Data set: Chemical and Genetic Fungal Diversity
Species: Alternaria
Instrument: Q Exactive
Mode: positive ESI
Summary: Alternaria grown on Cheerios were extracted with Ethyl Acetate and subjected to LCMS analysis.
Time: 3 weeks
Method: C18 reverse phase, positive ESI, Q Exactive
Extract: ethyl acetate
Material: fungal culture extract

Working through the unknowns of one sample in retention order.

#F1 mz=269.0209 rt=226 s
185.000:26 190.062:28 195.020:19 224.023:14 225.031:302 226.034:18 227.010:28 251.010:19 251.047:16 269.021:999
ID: Reads as metal adduct ion.

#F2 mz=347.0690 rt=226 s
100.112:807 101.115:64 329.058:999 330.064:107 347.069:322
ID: Tentative composition C16H15N2O5S+. This ion alone may not settle the call.
Peak formulas, by exact mass: 347.069 C16H15N2O5S+ (precursor) | 329.058 C16H13N2O4S+ loss of H2O

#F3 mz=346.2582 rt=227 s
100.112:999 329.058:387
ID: Ion C18H36NO5+, likely [M+H]+ of C18H35NO5; structure open.
Possible structures for C18H35NO5 [M+H]+ (probability): Curvularide A, CCC(O)CC(C)C(O)C(C)(O)C=CC(=O)NC(CO)C(C)CC 0.21 | other 0.79
Peak formulas, by exact mass: 100.112 C6H14N+

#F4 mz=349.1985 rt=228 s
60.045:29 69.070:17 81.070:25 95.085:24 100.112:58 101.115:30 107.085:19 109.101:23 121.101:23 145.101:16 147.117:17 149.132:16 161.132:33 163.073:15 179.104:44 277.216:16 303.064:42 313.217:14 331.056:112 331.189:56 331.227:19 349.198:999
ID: Tentative composition C18H30NaO5+. The call may need more than this one scan.
Peak formulas, by exact mass: 349.198 C18H30NaO5+ (precursor) | 331.189 C18H28NaO4+ loss of H2O | 179.104 C9H16NaO2+ | 163.073 C8H12NaO2+ | 161.132 C12H17+ | 149.132 C11H17+ | 147.117 C11H15+ | 145.101 C11H13+ | 109.101 C8H13+ | 107.085 C8H11+ | 95.085 C7H11+ | 81.070 C6H9+ | 69.070 C5H9+

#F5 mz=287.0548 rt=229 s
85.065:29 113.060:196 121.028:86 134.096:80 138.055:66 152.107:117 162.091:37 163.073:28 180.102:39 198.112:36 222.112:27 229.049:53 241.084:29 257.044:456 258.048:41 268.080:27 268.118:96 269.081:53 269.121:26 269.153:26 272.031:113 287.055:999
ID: Tentative composition C15H11O6+.
Peak formulas, by exact mass: 287.055 C15H11O6+ (precursor) | 272.031 C14H8O6+• | 257.044 C14H9O5+ loss of CH2O | 229.049 C13H9O4+ loss of C2H2O2 | 121.028 C7H5O2+

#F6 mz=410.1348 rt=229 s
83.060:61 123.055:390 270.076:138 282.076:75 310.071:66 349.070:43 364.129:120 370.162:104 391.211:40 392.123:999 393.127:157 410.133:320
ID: Neutral losses: H2O to 392.123, CH2O2 to 364.129. Candidate ion formulas, none certain: C21H20N3O6+ (67% of fragment height). Top candidate: [M+H]+ of C21H19N3O6. Under C21H20N3O6+: assigned ions: 392.123 C21H18N3O5+, 364.129 C20H18N3O4+, 349.070 C20H13O6+, 310.071 C17H12NO5+, 282.076 C16H12NO4+, 270.076 C15H12NO4+, 123.055 C6H7N2O+, 83.060 C4H7N2+.

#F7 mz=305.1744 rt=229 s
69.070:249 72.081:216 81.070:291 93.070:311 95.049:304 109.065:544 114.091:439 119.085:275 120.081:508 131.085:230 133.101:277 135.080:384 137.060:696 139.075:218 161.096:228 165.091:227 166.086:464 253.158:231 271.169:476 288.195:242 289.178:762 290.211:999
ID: Small ions: 135.080 C9H11O+, 133.101 C10H13+, 131.085 C10H11+, 120.081 C8H10N+, 119.085 C9H11+, 114.091 C6H12NO+, 109.065 C7H9O+, 95.049 C6H7O+, 93.070 C7H9+, 81.070 C6H9+, 72.081 C4H10N+, 69.070 C5H9+. Often a marker: 120.081 (phenylalanine immonium); isomers are possible.

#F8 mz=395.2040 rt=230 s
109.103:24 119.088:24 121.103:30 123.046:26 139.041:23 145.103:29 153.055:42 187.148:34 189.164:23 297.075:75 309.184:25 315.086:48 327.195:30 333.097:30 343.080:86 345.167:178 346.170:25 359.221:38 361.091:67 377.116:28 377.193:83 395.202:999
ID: Tentative composition C19H32NaO7+.

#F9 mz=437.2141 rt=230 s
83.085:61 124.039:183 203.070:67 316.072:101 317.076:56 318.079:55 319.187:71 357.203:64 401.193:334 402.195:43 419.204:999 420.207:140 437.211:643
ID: Neutral losses: H2O to 419.204, 2 H2O to 401.193. Small ions: 124.039 C6H6NO2+, 83.085 C6H11+.

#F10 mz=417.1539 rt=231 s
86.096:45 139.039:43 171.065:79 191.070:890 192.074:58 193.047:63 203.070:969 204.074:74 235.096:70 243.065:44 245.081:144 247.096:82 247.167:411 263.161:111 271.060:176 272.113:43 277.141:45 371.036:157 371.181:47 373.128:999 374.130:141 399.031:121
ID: Tentative composition C22H25O8+.
Peak formulas, by exact mass: 373.128 C20H21O7+ loss of C2H4O | 271.060 C15H11O5+ | 247.096 C14H15O4+ | 245.081 C14H13O4+ | 243.065 C14H11O4+ | 235.096 C13H15O4+ | 203.070 C12H11O3+ | 191.070 C11H11O3+ | 171.065 C8H11O4+ | 139.039 C7H7O3+

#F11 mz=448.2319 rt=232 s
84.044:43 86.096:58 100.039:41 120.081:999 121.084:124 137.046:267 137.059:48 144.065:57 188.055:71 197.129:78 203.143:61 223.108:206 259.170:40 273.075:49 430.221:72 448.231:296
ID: Tentative composition C24H34NO7+. This scan alone may not settle the call.
Peak formulas, by exact mass: 448.231 C24H34NO7+ (precursor) | 430.221 C24H32NO6+ loss of H2O | 273.075 C15H13O5+ | 259.170 C17H23O2+ | 203.143 C14H19O+ | 188.055 C7H10NO5+ | 144.065 C6H10NO3+ | 137.059 C8H9O2+ | 120.081 C8H10N+ | 100.039 C4H6NO2+ | 86.096 C5H12N+ | 84.044 C4H6NO+

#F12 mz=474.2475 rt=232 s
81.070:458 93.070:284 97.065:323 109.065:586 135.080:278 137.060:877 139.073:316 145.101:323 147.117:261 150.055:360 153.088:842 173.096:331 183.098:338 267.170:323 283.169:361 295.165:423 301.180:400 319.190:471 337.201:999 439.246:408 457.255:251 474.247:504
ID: Tentative composition C26H36NO7+. This ion alone may not settle the call.
Peak formulas, by exact mass: 474.247 C26H36NO7+ (precursor) | 337.201 C19H29O5+ | 319.190 C19H27O4+ | 301.180 C19H25O3+ | 283.169 C19H23O2+ | 173.096 C12H13O+ | 150.055 C8H8NO2+ | 147.117 C11H15+ | 145.101 C11H13+ | 137.060 C8H9O2+ | 135.080 C9H11O+ | 109.065 C7H9O+ | 97.065 C6H9O+ | 93.070 C7H9+ | 81.070 C6H9+

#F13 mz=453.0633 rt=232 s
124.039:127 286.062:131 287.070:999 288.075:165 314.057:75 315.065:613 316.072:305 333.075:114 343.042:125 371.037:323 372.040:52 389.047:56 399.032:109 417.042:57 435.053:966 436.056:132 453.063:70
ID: Ion C23H17O8S+, likely [M+H]+ of C23H16O8S; structure open.
Peak formulas, by exact mass: 453.063 C23H17O8S+ (precursor) | 435.053 C23H15O7S+ loss of H2O | 417.042 C23H13O6S+ loss of 2 H2O | 389.047 C22H13O5S+ loss of CH2O2 + H2O | 343.042 C21H11O3S+ | 333.075 C20H13O5+ | 315.065 C20H11O4+ | 287.070 C19H11O3+ | 286.062 C19H10O3+•

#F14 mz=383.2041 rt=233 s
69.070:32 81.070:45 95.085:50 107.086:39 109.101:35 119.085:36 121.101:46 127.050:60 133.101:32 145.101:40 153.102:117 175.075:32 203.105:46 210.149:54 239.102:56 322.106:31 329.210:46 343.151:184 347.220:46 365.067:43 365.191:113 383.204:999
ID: Tentative composition C18H32NaO7+. This ion alone may not settle the call.

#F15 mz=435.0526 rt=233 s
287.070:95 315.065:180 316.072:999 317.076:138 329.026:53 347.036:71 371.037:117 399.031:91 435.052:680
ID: Tentative composition C23H15O7S+. This ion alone may not settle the call.
Peak formulas, by exact mass: 435.052 C23H15O7S+ (precursor) | 347.036 C20H11O4S+ loss of C3H4O3 | 316.072 C20H12O4+• | 315.065 C20H11O4+ | 287.070 C19H11O3+

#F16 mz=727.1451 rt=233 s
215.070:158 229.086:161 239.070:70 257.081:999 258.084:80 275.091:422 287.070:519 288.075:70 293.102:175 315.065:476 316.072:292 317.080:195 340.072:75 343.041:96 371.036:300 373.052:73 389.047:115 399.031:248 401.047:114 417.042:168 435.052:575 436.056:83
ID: Candidate ion formulas, none certain: C29H31N2O20+ (100% of fragment height).

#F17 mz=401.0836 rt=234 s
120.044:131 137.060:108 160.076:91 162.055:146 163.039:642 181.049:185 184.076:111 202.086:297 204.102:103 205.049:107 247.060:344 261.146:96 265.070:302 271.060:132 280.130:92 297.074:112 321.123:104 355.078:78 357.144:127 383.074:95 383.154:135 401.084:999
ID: Tentative composition C18H18NaO9+. This scan alone may not settle the call.
Peak formulas, by exact mass: 401.084 C18H18NaO9+ (precursor) | 383.074 C18H16NaO8+ loss of H2O | 355.078 C17H16NaO7+ loss of CH2O2 | 271.060 C15H11O5+ | 265.070 C13H13O6+ | 247.060 C13H11O5+ | 205.049 C11H9O4+ | 181.049 C9H9O4+ | 163.039 C9H7O3+ | 137.060 C8H9O2+

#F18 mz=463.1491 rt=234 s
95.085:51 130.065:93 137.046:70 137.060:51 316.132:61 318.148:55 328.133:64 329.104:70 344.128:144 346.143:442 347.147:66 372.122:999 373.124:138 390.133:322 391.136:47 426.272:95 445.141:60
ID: Ion C25H23N2O7+, likely [M+H]+ of C25H22N2O7; structure open.
Peak formulas, by exact mass: 445.141 C25H21N2O6+ loss of H2O | 390.133 C23H20NO5+ loss of C2H3NO2 | 372.122 C23H18NO4+ loss of C2H5NO3 | 346.143 C22H20NO3+ | 344.128 C22H18NO3+ | 328.133 C22H18NO2+ | 318.148 C21H20NO2+ | 316.132 C21H18NO2+ | 137.060 C8H9O2+ | 130.065 C9H8N+ | 95.085 C7H11+

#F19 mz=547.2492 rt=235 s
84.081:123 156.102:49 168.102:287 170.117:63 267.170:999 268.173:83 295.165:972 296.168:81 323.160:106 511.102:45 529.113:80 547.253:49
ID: Candidate ion formulas, none certain: C24H39N2O12+ (78% of fragment height); C25H43N2O7S2+ (87% of fragment height). Under C24H39N2O12+: fragments: 323.160 C16H23N2O5+, 295.165 C15H23N2O4+, 267.170 C14H23N2O3+, 170.117 C9H16NO2+, 168.102 C9H14NO2+, 156.102 C8H14NO2+, 84.081 C5H10N+.

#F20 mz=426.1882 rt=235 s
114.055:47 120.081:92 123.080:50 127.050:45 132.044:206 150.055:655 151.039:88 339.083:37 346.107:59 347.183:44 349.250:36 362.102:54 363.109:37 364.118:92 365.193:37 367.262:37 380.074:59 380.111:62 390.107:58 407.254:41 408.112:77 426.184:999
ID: Small ions: 127.050 C5H7N2O2+, 123.080 C8H11O+, 120.081 C8H10N+, 114.055 C5H8NO2+.

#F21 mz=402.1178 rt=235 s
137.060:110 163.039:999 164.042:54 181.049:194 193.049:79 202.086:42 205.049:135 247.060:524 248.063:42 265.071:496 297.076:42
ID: Tentative composition C20H20NO8+.
Peak formulas, by exact mass: 297.076 C17H13O5+ | 265.071 C13H13O6+ | 247.060 C13H11O5+ | 205.049 C11H9O4+ | 202.086 C12H12NO2+ | 193.049 C10H9O4+ | 181.049 C9H9O4+ | 163.039 C9H7O3+ | 137.060 C8H9O2+

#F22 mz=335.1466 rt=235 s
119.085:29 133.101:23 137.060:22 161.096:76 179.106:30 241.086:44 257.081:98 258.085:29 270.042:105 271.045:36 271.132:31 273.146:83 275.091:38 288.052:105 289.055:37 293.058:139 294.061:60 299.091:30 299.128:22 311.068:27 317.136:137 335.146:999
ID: Neutral losses: H2O to 317.136. Small ions: 137.060 C8H9O2+, 133.101 C10H13+, 119.085 C9H11+.
